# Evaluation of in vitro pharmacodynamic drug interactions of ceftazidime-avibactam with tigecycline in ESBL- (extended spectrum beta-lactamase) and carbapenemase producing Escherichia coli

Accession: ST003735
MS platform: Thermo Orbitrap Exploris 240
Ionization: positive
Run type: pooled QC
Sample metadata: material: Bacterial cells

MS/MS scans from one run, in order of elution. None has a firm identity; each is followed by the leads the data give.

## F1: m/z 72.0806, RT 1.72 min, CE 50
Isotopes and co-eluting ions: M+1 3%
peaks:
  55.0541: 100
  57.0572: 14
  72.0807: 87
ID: Ion formula C4H10N+; adduct and structure open. Possibly formed in the source.
Peak assignments: 55.0541 = C4H7+ (loss of NH3) | 72.0807 = C4H10N+ (precursor)

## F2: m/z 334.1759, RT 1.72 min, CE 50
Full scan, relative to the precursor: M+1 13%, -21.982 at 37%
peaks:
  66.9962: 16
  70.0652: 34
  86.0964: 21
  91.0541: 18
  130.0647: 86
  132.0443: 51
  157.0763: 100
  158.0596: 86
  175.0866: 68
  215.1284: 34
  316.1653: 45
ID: Tentatively CC(C)CC(NC(=O)C(N)CC1C(=O)Nc2ccccc21)C(=O)O or a related isomer (C17H23N3O4, [M+H]+). Class: Carboxylic acids and derivatives.
Chance of each structure for C17H23N3O4 [M+H]+: CC(C)CC(NC(=O)C(N)CC1C(=O)Nc2ccccc21)C(=O)O 52% | not listed 48%
Peak assignments: 70.0652 = C4H8N+ | 86.0964 = C5H12N+ | 91.0541 = C7H7+ | 130.0647 = C9H8N+ | 132.0443 = C8H6NO+ | 157.0763 = C10H9N2+ | 158.0596 = C10H8NO+ | 175.0866 = C10H11N2O+ | 215.1284 = C11H19O4+ | 316.1653 = C17H22N3O3+ (loss of H2O)

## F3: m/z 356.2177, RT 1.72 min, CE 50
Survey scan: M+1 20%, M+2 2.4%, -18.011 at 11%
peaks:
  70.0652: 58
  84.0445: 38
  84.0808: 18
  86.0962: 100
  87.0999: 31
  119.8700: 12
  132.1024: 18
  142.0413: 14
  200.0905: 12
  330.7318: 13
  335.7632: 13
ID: Best ion formula, uncertain: C17H30N3O5+.
Peak assignments: 70.0652 = C4H8N+ | 84.0445 = C4H6NO+ | 84.0808 = C5H10N+ | 86.0962 = C5H12N+ | 132.1024 = C6H14NO2+ | 142.0413 = C10H6O+•
